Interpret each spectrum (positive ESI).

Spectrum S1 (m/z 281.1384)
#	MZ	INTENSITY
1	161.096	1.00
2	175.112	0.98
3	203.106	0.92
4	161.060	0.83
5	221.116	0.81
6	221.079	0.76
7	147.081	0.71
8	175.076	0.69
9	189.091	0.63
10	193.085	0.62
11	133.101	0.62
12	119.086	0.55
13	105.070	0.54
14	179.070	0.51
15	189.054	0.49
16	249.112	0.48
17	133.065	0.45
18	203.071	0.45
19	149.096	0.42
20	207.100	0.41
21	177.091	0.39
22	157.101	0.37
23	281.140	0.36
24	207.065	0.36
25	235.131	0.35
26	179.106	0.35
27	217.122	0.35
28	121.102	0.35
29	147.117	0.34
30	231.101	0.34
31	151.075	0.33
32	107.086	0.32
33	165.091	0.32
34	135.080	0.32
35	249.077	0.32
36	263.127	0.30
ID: C15H21O5+; most likely C15H20O5 as [M+H]+. No structure assigned. (p = 0.85). RT = 5.4 min.
Annotated peaks: m/z 281.140 precursor; m/z 203.106 C13H15O2+ loss of C2H6O3; m/z 203.071 C12H11O3+ loss of C3H10O2; m/z 189.091 C12H13O2+ loss of C3H8O3; m/z 179.070 C10H11O3+; m/z 177.091 C11H13O2+; m/z 175.112 C12H15O+; m/z 175.076 C11H11O2+; m/z 165.091 C10H13O2+; m/z 161.096 C11H13O+; m/z 161.060 C10H9O2+; m/z 157.101 C12H13+; m/z 151.075 C9H11O2+; m/z 149.096 C10H13O+; m/z 147.117 C11H15+; m/z 147.081 C10H11O+; m/z 135.080 C9H11O+; m/z 133.101 C10H13+; m/z 133.065 C9H9O+; m/z 121.102 C9H13+; m/z 119.086 C9H11+; m/z 107.086 C8H11+; m/z 105.070 C8H9+

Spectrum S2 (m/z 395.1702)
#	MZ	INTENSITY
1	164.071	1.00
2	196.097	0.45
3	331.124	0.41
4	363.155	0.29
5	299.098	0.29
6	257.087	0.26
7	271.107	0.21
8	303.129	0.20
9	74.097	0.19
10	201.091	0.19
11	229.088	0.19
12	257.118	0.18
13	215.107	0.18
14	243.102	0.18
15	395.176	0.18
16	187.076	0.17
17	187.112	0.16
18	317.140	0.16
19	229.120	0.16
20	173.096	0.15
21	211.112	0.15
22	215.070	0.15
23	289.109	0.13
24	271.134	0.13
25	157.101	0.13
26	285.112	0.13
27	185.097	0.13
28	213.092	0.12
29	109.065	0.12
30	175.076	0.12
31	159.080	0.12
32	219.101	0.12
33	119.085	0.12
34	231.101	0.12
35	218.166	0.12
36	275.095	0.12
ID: The ion is C20H27O8+. This ion alone may not settle the call. RT = 5.3 min

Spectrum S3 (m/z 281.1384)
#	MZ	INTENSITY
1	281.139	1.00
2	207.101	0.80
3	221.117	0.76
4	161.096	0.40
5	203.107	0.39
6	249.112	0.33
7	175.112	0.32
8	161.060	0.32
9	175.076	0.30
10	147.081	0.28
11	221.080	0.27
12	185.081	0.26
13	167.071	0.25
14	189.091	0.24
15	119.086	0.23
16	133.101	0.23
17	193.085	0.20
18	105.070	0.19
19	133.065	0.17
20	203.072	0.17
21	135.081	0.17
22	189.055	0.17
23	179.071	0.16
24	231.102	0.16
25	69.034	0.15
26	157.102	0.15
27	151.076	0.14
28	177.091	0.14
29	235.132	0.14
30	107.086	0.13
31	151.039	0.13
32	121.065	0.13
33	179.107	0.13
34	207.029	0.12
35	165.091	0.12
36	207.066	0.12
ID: C15H21O5+; most likely C15H20O5 as [M+H]+. No structure assigned. (p = 0.85). RT = 5.3 min.
Annotated peaks: m/z 281.139 precursor; m/z 249.112 C14H17O4+ loss of CH4O; m/z 231.102 C14H15O3+ loss of CH6O2; m/z 221.117 C13H17O3+ loss of C2H4O2; m/z 207.101 C12H15O3+ loss of C3H6O2; m/z 207.066 C11H11O4+ loss of C4H10O; m/z 203.107 C13H15O2+ loss of C2H6O3; m/z 203.072 C12H11O3+ loss of C3H10O2; m/z 189.091 C12H13O2+ loss of C3H8O3; m/z 185.081 C9H13O4+ loss of C6H8O; m/z 179.107 C11H15O2+; m/z 179.071 C10H11O3+; m/z 177.091 C11H13O2+; m/z 175.112 C12H15O+; m/z 175.076 C11H11O2+; m/z 167.071 C9H11O3+; m/z 165.091 C10H13O2+; m/z 161.096 C11H13O+; m/z 161.060 C10H9O2+; m/z 157.102 C12H13+; m/z 151.076 C9H11O2+; m/z 151.039 C8H7O3+; m/z 147.081 C10H11O+; m/z 135.081 C9H11O+; m/z 133.101 C10H13+; m/z 133.065 C9H9O+; m/z 121.065 C8H9O+; m/z 119.086 C9H11+; m/z 107.086 C8H11+; m/z 105.070 C8H9+; m/z 69.034 C4H5O+

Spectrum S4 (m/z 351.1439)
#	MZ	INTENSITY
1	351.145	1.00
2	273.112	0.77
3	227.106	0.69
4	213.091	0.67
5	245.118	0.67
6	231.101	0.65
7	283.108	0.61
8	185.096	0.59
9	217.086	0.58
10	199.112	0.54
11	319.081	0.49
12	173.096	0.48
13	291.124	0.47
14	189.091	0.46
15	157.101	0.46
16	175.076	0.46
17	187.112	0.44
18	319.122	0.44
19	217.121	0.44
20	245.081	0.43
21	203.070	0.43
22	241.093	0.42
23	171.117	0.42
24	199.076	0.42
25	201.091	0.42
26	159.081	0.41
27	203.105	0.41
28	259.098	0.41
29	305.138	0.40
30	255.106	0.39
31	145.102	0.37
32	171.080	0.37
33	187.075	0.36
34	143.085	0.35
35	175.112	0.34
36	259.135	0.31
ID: C18H23O7+; most likely C18H22O7 as [M+H]+. No structure assigned. (p = 0.86). RT = 5.1 min.
Annotated peaks: m/z 351.145 precursor; m/z 305.138 C17H21O5+ loss of CH2O2; m/z 291.124 C16H19O5+ loss of C2H4O2; m/z 273.112 C16H17O4+ loss of C2H6O3; m/z 259.098 C15H15O4+ loss of C3H8O3; m/z 245.118 C15H17O3+; m/z 245.081 C14H13O4+; m/z 227.106 C15H15O2+; m/z 217.086 C13H13O3+; m/z 213.091 C14H13O2+; m/z 203.070 C12H11O3+; m/z 201.091 C13H13O2+; m/z 199.112 C14H15O+; m/z 199.076 C13H11O2+; m/z 189.091 C12H13O2+; m/z 187.112 C13H15O+; m/z 187.075 C12H11O2+; m/z 185.096 C13H13O+; m/z 175.112 C12H15O+; m/z 175.076 C11H11O2+; m/z 173.096 C12H13O+; m/z 171.117 C13H15+; m/z 171.080 C12H11O+; m/z 159.081 C11H11O+; m/z 157.101 C12H13+; m/z 145.102 C11H13+; m/z 143.085 C11H11+

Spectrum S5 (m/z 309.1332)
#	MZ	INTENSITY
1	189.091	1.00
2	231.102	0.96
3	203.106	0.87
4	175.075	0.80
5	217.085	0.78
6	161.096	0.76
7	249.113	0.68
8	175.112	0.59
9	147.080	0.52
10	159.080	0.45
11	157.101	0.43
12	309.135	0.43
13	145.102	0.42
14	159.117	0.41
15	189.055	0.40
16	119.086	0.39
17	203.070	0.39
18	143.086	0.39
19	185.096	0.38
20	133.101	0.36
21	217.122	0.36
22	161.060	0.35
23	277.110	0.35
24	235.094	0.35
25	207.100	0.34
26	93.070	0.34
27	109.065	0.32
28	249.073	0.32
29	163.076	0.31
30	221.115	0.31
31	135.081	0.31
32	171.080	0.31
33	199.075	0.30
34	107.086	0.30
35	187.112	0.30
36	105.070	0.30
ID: C16H21O6+; most likely C16H20O6 as [M+H]+. No structure assigned. (p = 0.86). RT = 5.3 min.
Annotated peaks: m/z 309.135 precursor; m/z 249.113 C14H17O4+ loss of C2H4O2; m/z 231.102 C14H15O3+ loss of C2H6O3; m/z 203.106 C13H15O2+; m/z 203.070 C12H11O3+; m/z 199.075 C13H11O2+; m/z 189.091 C12H13O2+; m/z 189.055 C11H9O3+; m/z 187.112 C13H15O+; m/z 185.096 C13H13O+; m/z 175.112 C12H15O+; m/z 175.075 C11H11O2+; m/z 163.076 C10H11O2+; m/z 161.096 C11H13O+; m/z 161.060 C10H9O2+; m/z 159.117 C12H15+; m/z 159.080 C11H11O+; m/z 157.101 C12H13+; m/z 147.080 C10H11O+; m/z 145.102 C11H13+; m/z 143.086 C11H11+; m/z 135.081 C9H11O+; m/z 133.101 C10H13+; m/z 119.086 C9H11+; m/z 109.065 C7H9O+; m/z 107.086 C8H11+; m/z 105.070 C8H9+; m/z 93.070 C7H9+

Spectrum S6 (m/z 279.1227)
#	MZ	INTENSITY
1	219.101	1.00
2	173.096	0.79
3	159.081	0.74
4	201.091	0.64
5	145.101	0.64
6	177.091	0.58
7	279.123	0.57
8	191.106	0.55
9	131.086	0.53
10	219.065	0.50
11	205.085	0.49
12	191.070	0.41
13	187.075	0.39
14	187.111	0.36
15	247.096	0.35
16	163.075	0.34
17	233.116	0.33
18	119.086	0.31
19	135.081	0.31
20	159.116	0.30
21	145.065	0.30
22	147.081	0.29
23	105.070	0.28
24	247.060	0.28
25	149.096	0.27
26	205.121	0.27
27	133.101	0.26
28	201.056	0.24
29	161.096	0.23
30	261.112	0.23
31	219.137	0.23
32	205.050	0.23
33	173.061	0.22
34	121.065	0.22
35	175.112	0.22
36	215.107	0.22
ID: The ion is C15H19O5+. (p = 1.00). RT = 5.2 min.
Annotated peaks: m/z 279.123 precursor; m/z 261.112 C15H17O4+ loss of H2O; m/z 215.107 C14H15O2+ loss of CH2O2 + H2O; m/z 205.050 C11H9O4+ loss of C4H10O; m/z 201.091 C13H13O2+ loss of C2H6O3; m/z 201.056 C12H9O3+ loss of C3H10O2; m/z 191.106 C12H15O2+ loss of C3H4O3; m/z 191.070 C11H11O3+ loss of C4H8O2; m/z 187.111 C13H15O+ loss of C2H4O4; m/z 187.075 C12H11O2+ loss of C3H8O3; m/z 177.091 C11H13O2+; m/z 175.112 C12H15O+; m/z 173.096 C12H13O+; m/z 173.061 C11H9O2+; m/z 163.075 C10H11O2+; m/z 161.096 C11H13O+; m/z 159.116 C12H15+; m/z 159.081 C11H11O+; m/z 149.096 C10H13O+; m/z 147.081 C10H11O+; m/z 145.101 C11H13+; m/z 145.065 C10H9O+; m/z 135.081 C9H11O+; m/z 133.101 C10H13+; m/z 131.086 C10H11+; m/z 121.065 C8H9O+; m/z 119.086 C9H11+; m/z 105.070 C8H9+

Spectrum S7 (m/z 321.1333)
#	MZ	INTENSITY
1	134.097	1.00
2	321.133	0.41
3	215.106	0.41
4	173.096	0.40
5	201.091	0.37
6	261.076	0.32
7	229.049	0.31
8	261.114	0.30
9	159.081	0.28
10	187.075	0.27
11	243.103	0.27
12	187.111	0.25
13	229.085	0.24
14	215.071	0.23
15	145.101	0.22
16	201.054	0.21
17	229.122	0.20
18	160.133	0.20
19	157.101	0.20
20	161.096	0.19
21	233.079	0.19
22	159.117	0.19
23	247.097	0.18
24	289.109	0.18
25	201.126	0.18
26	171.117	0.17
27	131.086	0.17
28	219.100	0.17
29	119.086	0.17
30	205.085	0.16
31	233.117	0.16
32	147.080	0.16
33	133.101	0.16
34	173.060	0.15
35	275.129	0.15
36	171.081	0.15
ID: C17H21O6+; most likely C17H20O6 as [M+H]+. No structure assigned. (p = 0.73). RT = 5.1 min.
Annotated peaks: m/z 321.133 precursor; m/z 275.129 C16H19O4+ loss of CH2O2; m/z 261.114 C15H17O4+ loss of C2H4O2; m/z 261.076 C14H13O5+ loss of C3H8O; m/z 247.097 C14H15O4+ loss of C3H6O2; m/z 243.103 C15H15O3+ loss of C2H6O3; m/z 233.117 C14H17O3+ loss of C3H4O3; m/z 229.122 C15H17O2+ loss of C2H4O4; m/z 215.106 C14H15O2+; m/z 215.071 C13H11O3+; m/z 201.054 C12H9O3+; m/z 187.111 C13H15O+; m/z 187.075 C12H11O2+; m/z 173.096 C12H13O+; m/z 173.060 C11H9O2+; m/z 171.117 C13H15+; m/z 171.081 C12H11O+; m/z 161.096 C11H13O+; m/z 159.117 C12H15+; m/z 159.081 C11H11O+; m/z 157.101 C12H13+; m/z 147.080 C10H11O+; m/z 145.101 C11H13+; m/z 133.101 C10H13+; m/z 131.086 C10H11+; m/z 119.086 C9H11+

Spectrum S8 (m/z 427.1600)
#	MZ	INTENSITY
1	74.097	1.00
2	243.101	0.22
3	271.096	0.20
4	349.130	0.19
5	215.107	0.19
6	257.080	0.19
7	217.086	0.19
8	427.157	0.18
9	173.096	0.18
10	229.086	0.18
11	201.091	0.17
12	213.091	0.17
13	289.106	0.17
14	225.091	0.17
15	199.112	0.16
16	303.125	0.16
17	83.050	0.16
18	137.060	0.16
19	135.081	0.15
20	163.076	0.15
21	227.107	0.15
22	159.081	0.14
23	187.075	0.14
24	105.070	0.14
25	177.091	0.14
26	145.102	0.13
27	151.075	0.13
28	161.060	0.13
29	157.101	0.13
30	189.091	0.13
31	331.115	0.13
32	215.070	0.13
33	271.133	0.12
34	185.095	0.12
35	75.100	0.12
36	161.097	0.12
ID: Ion formula probably C20H27O10+. (p = 0.57). RT = 5.4 min.
Annotated peaks: m/z 427.157 precursor; m/z 349.130 C18H21O7+ loss of C2H6O3; m/z 271.133 C17H19O3+; m/z 229.086 C14H13O3+; m/z 227.107 C15H15O2+; m/z 225.091 C15H13O2+; m/z 217.086 C13H13O3+; m/z 215.107 C14H15O2+; m/z 215.070 C13H11O3+; m/z 213.091 C14H13O2+; m/z 201.091 C13H13O2+; m/z 199.112 C14H15O+; m/z 187.075 C12H11O2+; m/z 177.091 C11H13O2+; m/z 173.096 C12H13O+; m/z 163.076 C10H11O2+; m/z 161.097 C11H13O+; m/z 161.060 C10H9O2+; m/z 159.081 C11H11O+; m/z 157.101 C12H13+; m/z 151.075 C9H11O2+; m/z 145.102 C11H13+; m/z 137.060 C8H9O2+; m/z 135.081 C9H11O+; m/z 105.070 C8H9+; m/z 83.050 C5H7O+

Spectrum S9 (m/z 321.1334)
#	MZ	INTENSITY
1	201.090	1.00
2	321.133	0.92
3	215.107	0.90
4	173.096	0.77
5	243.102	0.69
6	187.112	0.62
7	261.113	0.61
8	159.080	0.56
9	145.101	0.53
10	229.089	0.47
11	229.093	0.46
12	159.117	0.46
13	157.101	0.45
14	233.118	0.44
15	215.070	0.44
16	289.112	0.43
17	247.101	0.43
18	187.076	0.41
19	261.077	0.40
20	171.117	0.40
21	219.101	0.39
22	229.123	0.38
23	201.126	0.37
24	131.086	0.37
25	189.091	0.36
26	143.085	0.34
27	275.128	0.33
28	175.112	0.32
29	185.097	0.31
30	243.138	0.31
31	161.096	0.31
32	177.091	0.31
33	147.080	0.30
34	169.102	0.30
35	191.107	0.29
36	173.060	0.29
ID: The ion is C17H21O6+. (p = 1.00). RT = 5.3 min.
Annotated peaks: m/z 321.133 precursor; m/z 275.128 C16H19O4+ loss of CH2O2; m/z 261.113 C15H17O4+ loss of C2H4O2; m/z 261.077 C14H13O5+ loss of C3H8O; m/z 243.138 C16H19O2+ loss of CH2O4; m/z 243.102 C15H15O3+ loss of C2H6O3; m/z 233.118 C14H17O3+ loss of C3H4O3; m/z 229.123 C15H17O2+ loss of C2H4O4; m/z 219.101 C13H15O3+; m/z 215.107 C14H15O2+; m/z 215.070 C13H11O3+; m/z 191.107 C12H15O2+; m/z 189.091 C12H13O2+; m/z 187.112 C13H15O+; m/z 187.076 C12H11O2+; m/z 185.097 C13H13O+; m/z 177.091 C11H13O2+; m/z 175.112 C12H15O+; m/z 173.096 C12H13O+; m/z 173.060 C11H9O2+; m/z 171.117 C13H15+; m/z 169.102 C13H13+; m/z 161.096 C11H13O+; m/z 159.117 C12H15+; m/z 159.080 C11H11O+; m/z 157.101 C12H13+; m/z 147.080 C10H11O+; m/z 145.101 C11H13+; m/z 143.085 C11H11+; m/z 131.086 C10H11+

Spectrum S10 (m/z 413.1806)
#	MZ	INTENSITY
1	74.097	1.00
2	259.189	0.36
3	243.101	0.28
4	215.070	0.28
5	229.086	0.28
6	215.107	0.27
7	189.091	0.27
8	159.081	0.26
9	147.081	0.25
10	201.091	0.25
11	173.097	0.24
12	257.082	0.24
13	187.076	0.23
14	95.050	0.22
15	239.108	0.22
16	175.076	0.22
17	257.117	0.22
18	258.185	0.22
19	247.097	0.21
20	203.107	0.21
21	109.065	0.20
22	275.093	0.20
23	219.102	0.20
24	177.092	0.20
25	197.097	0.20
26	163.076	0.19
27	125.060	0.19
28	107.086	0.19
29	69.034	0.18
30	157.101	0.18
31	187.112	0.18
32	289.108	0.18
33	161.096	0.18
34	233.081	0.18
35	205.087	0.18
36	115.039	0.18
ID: Ion formula probably C20H29O9+. (p = 0.54). RT = 5.2 min.
Annotated peaks: m/z 247.097 C14H15O4+; m/z 233.081 C13H13O4+; m/z 219.102 C13H15O3+; m/z 215.107 C14H15O2+; m/z 215.070 C13H11O3+; m/z 205.087 C12H13O3+; m/z 203.107 C13H15O2+; m/z 201.091 C13H13O2+; m/z 197.097 C14H13O+; m/z 189.091 C12H13O2+; m/z 187.112 C13H15O+; m/z 187.076 C12H11O2+; m/z 177.092 C11H13O2+; m/z 175.076 C11H11O2+; m/z 173.097 C12H13O+; m/z 163.076 C10H11O2+; m/z 161.096 C11H13O+; m/z 159.081 C11H11O+; m/z 157.101 C12H13+; m/z 147.081 C10H11O+; m/z 125.060 C7H9O2+; m/z 115.039 C5H7O3+; m/z 109.065 C7H9O+; m/z 107.086 C8H11+; m/z 95.050 C6H7O+; m/z 69.034 C4H5O+

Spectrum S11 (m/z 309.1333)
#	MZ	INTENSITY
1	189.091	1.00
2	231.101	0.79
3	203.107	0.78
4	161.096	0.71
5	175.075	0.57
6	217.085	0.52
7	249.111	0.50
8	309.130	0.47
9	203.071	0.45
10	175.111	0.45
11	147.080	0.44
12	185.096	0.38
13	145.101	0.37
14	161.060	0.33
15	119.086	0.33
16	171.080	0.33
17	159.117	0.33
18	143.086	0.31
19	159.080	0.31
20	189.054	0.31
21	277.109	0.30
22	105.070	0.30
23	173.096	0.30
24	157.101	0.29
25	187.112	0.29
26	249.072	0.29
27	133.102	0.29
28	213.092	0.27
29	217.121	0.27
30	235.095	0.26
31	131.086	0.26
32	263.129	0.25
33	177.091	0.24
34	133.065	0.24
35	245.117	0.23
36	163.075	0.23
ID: C16H21O6+; most likely C16H20O6 as [M+H]+. No structure assigned. (p = 0.86). RT = 5.1 min.
Annotated peaks: m/z 263.129 C15H19O4+ loss of CH2O2; m/z 213.092 C14H13O2+ loss of C2H8O4; m/z 203.107 C13H15O2+; m/z 203.071 C12H11O3+; m/z 189.091 C12H13O2+; m/z 189.054 C11H9O3+; m/z 187.112 C13H15O+; m/z 185.096 C13H13O+; m/z 177.091 C11H13O2+; m/z 175.111 C12H15O+; m/z 175.075 C11H11O2+; m/z 173.096 C12H13O+; m/z 171.080 C12H11O+; m/z 163.075 C10H11O2+; m/z 161.096 C11H13O+; m/z 161.060 C10H9O2+; m/z 159.117 C12H15+; m/z 159.080 C11H11O+; m/z 157.101 C12H13+; m/z 147.080 C10H11O+; m/z 145.101 C11H13+; m/z 143.086 C11H11+; m/z 133.102 C10H13+; m/z 133.065 C9H9O+; m/z 131.086 C10H11+; m/z 119.086 C9H11+; m/z 105.070 C8H9+

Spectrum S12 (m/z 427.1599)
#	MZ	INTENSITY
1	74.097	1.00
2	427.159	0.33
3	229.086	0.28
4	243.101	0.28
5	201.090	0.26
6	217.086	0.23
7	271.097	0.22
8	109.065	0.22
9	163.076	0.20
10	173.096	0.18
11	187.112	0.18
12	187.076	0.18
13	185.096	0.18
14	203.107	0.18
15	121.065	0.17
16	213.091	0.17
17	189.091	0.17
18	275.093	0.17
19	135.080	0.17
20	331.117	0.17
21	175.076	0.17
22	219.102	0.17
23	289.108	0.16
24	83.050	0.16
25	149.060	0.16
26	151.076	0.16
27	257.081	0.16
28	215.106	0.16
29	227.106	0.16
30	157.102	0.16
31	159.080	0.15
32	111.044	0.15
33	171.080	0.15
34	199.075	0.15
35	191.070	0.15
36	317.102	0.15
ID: Ion formula probably C20H27O10+. (p = 0.59). RT = 5.3 min.
Annotated peaks: m/z 427.159 precursor; m/z 317.102 C17H17O6+; m/z 289.108 C16H17O5+; m/z 275.093 C15H15O5+; m/z 243.101 C15H15O3+; m/z 229.086 C14H13O3+; m/z 219.102 C13H15O3+; m/z 217.086 C13H13O3+; m/z 213.091 C14H13O2+; m/z 203.107 C13H15O2+; m/z 199.075 C13H11O2+; m/z 189.091 C12H13O2+; m/z 187.112 C13H15O+; m/z 187.076 C12H11O2+; m/z 185.096 C13H13O+; m/z 175.076 C11H11O2+; m/z 173.096 C12H13O+; m/z 171.080 C12H11O+; m/z 163.076 C10H11O2+; m/z 159.080 C11H11O+; m/z 157.102 C12H13+; m/z 151.076 C9H11O2+; m/z 149.060 C9H9O2+; m/z 135.080 C9H11O+; m/z 121.065 C8H9O+; m/z 111.044 C6H7O2+; m/z 109.065 C7H9O+; m/z 83.050 C5H7O+

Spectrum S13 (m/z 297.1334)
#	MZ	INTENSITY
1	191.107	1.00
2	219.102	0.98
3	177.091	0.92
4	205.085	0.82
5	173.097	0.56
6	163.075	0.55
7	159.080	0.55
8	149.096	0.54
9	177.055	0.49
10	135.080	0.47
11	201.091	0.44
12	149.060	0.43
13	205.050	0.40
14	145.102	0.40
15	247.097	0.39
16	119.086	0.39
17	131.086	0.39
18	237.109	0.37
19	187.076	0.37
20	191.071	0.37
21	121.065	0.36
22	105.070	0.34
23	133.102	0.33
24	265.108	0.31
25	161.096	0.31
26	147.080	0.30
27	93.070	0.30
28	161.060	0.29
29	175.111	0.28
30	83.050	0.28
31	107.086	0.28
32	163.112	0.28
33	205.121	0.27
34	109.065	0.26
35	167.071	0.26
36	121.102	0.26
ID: C15H21O6+; most likely C15H20O6 as [M+H]+. No structure assigned. (p = 0.78). RT = 5.2 min.
Annotated peaks: m/z 265.108 C14H17O5+ loss of CH4O; m/z 247.097 C14H15O4+ loss of CH6O2; m/z 219.102 C13H15O3+ loss of C2H6O3; m/z 201.091 C13H13O2+ loss of C2H8O4; m/z 191.107 C12H15O2+; m/z 191.071 C11H11O3+; m/z 187.076 C12H11O2+; m/z 177.091 C11H13O2+; m/z 177.055 C10H9O3+; m/z 175.111 C12H15O+; m/z 173.097 C12H13O+; m/z 167.071 C9H11O3+; m/z 163.112 C11H15O+; m/z 163.075 C10H11O2+; m/z 161.096 C11H13O+; m/z 161.060 C10H9O2+; m/z 159.080 C11H11O+; m/z 149.096 C10H13O+; m/z 149.060 C9H9O2+; m/z 147.080 C10H11O+; m/z 145.102 C11H13+; m/z 135.080 C9H11O+; m/z 133.102 C10H13+; m/z 131.086 C10H11+; m/z 121.102 C9H13+; m/z 121.065 C8H9O+; m/z 119.086 C9H11+; m/z 109.065 C7H9O+; m/z 107.086 C8H11+; m/z 105.070 C8H9+; m/z 93.070 C7H9+; m/z 83.050 C5H7O+

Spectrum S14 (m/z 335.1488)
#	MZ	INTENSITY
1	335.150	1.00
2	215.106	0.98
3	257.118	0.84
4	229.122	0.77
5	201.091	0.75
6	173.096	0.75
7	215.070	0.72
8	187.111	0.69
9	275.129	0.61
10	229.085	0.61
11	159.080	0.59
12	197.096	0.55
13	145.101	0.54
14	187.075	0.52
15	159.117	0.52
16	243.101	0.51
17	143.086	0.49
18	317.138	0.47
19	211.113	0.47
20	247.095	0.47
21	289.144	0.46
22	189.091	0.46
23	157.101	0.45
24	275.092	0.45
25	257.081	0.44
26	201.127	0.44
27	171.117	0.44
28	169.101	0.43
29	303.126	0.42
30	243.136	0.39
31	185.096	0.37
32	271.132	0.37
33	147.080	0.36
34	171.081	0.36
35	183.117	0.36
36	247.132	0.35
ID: The ion is C18H23O6+. (p = 1.00). RT = 5.2 min.
Annotated peaks: m/z 335.150 precursor; m/z 317.138 C18H21O5+ loss of H2O; m/z 289.144 C17H21O4+ loss of CH2O2; m/z 275.129 C16H19O4+ loss of C2H4O2; m/z 275.092 C15H15O5+ loss of C3H8O; m/z 257.118 C16H17O3+ loss of C2H6O3; m/z 257.081 C15H13O4+ loss of C3H10O2; m/z 229.122 C15H17O2+; m/z 215.070 C13H11O3+; m/z 211.113 C15H15O+; m/z 201.127 C14H17O+; m/z 201.091 C13H13O2+; m/z 197.096 C14H13O+; m/z 189.091 C12H13O2+; m/z 187.111 C13H15O+; m/z 187.075 C12H11O2+; m/z 185.096 C13H13O+; m/z 183.117 C14H15+; m/z 173.096 C12H13O+; m/z 171.117 C13H15+; m/z 171.081 C12H11O+; m/z 169.101 C13H13+; m/z 159.117 C12H15+; m/z 159.080 C11H11O+; m/z 157.101 C12H13+; m/z 147.080 C10H11O+; m/z 145.101 C11H13+; m/z 143.086 C11H11+

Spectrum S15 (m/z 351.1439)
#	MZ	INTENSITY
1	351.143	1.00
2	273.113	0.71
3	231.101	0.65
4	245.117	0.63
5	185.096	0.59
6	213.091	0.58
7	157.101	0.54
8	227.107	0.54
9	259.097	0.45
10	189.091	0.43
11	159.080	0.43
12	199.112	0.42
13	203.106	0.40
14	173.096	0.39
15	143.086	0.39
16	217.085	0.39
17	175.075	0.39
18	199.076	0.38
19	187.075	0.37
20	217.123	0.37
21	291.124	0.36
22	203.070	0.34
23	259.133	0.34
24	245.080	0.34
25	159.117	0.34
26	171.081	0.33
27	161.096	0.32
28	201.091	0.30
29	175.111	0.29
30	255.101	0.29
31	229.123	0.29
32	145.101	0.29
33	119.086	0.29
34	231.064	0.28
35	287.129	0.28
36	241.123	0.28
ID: C18H23O7+; most likely C18H22O7 as [M+H]+. No structure assigned. (p = 0.88). RT = 5.2 min.
Annotated peaks: m/z 351.143 precursor; m/z 291.124 C16H19O5+ loss of C2H4O2; m/z 287.129 C17H19O4+ loss of CH2O2 + H2O; m/z 273.113 C16H17O4+ loss of C2H6O3; m/z 259.133 C16H19O3+ loss of C2H4O4; m/z 259.097 C15H15O4+ loss of C3H8O3; m/z 255.101 C16H15O3+ loss of C2H8O4; m/z 245.117 C15H17O3+; m/z 241.123 C16H17O2+; m/z 229.123 C15H17O2+; m/z 227.107 C15H15O2+; m/z 217.123 C14H17O2+; m/z 213.091 C14H13O2+; m/z 201.091 C13H13O2+; m/z 199.112 C14H15O+; m/z 199.076 C13H11O2+; m/z 189.091 C12H13O2+; m/z 187.075 C12H11O2+; m/z 185.096 C13H13O+; m/z 175.111 C12H15O+; m/z 175.075 C11H11O2+; m/z 173.096 C12H13O+; m/z 171.081 C12H11O+; m/z 161.096 C11H13O+; m/z 159.117 C12H15+; m/z 159.080 C11H11O+; m/z 157.101 C12H13+; m/z 145.101 C11H13+; m/z 143.086 C11H11+; m/z 119.086 C9H11+

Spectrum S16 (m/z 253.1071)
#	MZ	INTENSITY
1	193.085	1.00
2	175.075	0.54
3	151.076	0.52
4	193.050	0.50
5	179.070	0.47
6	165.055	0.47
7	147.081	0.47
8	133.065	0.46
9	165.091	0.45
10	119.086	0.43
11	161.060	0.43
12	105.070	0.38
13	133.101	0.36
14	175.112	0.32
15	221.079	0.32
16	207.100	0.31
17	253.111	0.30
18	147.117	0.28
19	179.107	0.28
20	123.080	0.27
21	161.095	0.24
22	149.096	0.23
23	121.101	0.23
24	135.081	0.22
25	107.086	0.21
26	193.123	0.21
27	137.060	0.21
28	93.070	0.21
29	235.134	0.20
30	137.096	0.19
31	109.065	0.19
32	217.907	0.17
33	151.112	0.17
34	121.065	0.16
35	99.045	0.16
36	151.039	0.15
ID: The ion is C13H17O5+. (p = 1.00). RT = 5.3 min.
Annotated peaks: m/z 193.050 C10H9O4+ loss of C3H8O; m/z 179.107 C11H15O2+ loss of C2H2O3; m/z 179.070 C10H11O3+ loss of C3H6O2; m/z 175.112 C12H15O+ loss of CH2O4; m/z 175.075 C11H11O2+ loss of C2H6O3; m/z 165.091 C10H13O2+ loss of C3H4O3; m/z 165.055 C9H9O3+ loss of C4H8O2; m/z 161.060 C10H9O2+ loss of C3H8O3; m/z 151.112 C10H15O+; m/z 151.076 C9H11O2+; m/z 151.039 C8H7O3+; m/z 149.096 C10H13O+; m/z 147.117 C11H15+; m/z 147.081 C10H11O+; m/z 137.096 C9H13O+; m/z 137.060 C8H9O2+; m/z 135.081 C9H11O+; m/z 133.101 C10H13+; m/z 133.065 C9H9O+; m/z 123.080 C8H11O+; m/z 121.101 C9H13+; m/z 121.065 C8H9O+; m/z 119.086 C9H11+; m/z 109.065 C7H9O+; m/z 107.086 C8H11+; m/z 105.070 C8H9+; m/z 99.045 C5H7O2+; m/z 93.070 C7H9+

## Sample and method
Source given for the study: environmental samples
Acquired on: Q Exactive HF
Preparation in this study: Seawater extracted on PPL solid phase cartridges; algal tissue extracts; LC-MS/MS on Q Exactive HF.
This injection: setting: kelp forest site 1; water position: Mid_water; extract: PPL solid phase extraction; material: seawater dissolved organic matter
Title: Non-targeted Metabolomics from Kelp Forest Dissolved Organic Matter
